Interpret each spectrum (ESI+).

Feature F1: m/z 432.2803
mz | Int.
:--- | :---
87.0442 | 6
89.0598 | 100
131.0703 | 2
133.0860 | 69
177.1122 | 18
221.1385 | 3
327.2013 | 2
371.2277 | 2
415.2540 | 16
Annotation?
Assigned ions: 177.1122 C8H17O4+, 133.0860 C6H13O3+, 89.0598 C4H9O2+. Likely Nonaethylene glycol, OCCOCCOCCOCCOCCOCCOCCOCCOCCO (C18H38O10, [M+NH4]+). Class: Organooxygen compounds. (p = 0.88). tR 227 s.
Structure candidates for C18H38O10 [M+NH4]+, most likely first: Nonaethylene glycol, OCCOCCOCCOCCOCCOCCOCCOCCOCCO (0.88); none of these (0.12)

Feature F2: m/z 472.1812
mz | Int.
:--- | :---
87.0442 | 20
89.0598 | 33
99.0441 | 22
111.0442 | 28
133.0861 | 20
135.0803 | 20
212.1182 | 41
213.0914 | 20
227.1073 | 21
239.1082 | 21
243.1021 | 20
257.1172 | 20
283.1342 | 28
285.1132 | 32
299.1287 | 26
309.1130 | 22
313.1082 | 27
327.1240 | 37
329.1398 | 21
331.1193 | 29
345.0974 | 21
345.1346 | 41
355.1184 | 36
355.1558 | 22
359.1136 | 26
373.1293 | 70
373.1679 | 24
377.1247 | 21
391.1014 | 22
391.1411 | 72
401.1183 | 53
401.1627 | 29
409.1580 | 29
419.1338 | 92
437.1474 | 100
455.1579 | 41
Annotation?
Fragments: 419.1338 C21H23O9+, 373.1293 C20H21O7+, 355.1184 C20H19O6+, 89.0598 C4H9O2+. The ion is C21H30NO11+. (p = 1.00). tR 233 s.

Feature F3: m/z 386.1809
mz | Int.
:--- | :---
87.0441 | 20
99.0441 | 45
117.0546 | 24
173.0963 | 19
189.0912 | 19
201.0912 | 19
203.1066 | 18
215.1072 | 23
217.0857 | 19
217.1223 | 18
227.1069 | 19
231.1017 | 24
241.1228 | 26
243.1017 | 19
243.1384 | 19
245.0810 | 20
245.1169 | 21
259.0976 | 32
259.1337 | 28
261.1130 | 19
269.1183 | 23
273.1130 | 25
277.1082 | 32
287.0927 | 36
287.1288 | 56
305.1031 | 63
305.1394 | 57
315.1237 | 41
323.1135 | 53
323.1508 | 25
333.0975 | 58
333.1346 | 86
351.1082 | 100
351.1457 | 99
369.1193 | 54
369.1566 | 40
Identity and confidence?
Fragment formulas: 323.1135 C16H19O7+, 305.1394 C17H21O5+, 287.1288 C17H19O4+, 99.0441 C5H7O2+. C18H28NO8+; most likely C18H24O8 as [M+NH4]+. No structure assigned. tR 232 s.

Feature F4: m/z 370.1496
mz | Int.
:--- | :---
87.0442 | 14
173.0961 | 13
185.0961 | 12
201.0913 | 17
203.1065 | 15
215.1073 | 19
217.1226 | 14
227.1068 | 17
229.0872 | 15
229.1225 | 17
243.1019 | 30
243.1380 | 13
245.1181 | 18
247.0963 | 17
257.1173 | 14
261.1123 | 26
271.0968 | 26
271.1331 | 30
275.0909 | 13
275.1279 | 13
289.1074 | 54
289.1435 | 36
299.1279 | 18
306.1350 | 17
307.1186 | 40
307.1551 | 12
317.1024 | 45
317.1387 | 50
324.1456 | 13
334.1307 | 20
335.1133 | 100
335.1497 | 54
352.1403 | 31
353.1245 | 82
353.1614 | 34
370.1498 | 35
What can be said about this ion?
C17H24NO8+; most likely C17H20O8 as [M+NH4]+. No structure assigned. (p = 0.88). tR 231 s.

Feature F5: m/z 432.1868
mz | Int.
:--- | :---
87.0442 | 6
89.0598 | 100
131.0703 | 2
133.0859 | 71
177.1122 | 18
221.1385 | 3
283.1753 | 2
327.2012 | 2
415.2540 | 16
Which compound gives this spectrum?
Tentative composition C19H30NO10+. (p = 0.81). tR 230 s.

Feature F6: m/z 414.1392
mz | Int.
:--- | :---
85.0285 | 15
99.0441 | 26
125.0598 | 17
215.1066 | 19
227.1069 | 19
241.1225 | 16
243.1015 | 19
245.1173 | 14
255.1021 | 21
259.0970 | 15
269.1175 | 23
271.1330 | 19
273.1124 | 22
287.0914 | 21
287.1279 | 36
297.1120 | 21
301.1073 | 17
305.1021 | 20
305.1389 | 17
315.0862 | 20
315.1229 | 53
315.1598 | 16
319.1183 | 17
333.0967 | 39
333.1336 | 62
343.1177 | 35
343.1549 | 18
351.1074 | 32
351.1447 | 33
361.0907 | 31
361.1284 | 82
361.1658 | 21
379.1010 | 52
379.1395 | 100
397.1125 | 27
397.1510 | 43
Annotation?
C18H24NO10+; most likely C18H20O10 as [M+NH4]+. No structure assigned. (p = 0.91). tR 226 s.

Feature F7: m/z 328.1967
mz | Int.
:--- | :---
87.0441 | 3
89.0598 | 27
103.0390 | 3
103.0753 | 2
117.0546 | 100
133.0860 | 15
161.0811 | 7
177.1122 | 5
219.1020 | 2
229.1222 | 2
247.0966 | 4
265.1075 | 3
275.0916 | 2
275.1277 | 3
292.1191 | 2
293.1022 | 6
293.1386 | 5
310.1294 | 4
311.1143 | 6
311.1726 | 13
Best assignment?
Assigned ions: 133.0860 C6H13O3+, 117.0546 C5H9O3+, 89.0598 C4H9O2+. [M+NH4]+ of C13H26O8; a weak lead is COC(=O)COCCOCCOCCOCCOCCO or something close to it. (p = 0.52). tR 228 s.
Structure candidates for C13H26O8 [M+NH4]+, most likely first: COC(=O)COCCOCCOCCOCCOCCO (0.24); none of these (0.76)

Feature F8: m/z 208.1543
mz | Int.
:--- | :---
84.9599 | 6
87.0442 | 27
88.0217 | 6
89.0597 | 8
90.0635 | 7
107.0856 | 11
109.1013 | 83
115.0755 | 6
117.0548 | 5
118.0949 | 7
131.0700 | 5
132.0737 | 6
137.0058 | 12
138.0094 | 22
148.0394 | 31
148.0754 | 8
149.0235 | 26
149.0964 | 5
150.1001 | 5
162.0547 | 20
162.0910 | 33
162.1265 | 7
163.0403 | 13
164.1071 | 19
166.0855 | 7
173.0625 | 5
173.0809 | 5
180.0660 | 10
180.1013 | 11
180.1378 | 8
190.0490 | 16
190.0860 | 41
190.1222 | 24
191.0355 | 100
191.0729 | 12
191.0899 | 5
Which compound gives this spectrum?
Tentative composition C9H22NO4+. The call may need more than this one scan. Some main peaks are unassigned, so the spectrum may be mixed. tR 233 s.

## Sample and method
Source given for the study: environmental samples
MS platform: Q Exactive
Study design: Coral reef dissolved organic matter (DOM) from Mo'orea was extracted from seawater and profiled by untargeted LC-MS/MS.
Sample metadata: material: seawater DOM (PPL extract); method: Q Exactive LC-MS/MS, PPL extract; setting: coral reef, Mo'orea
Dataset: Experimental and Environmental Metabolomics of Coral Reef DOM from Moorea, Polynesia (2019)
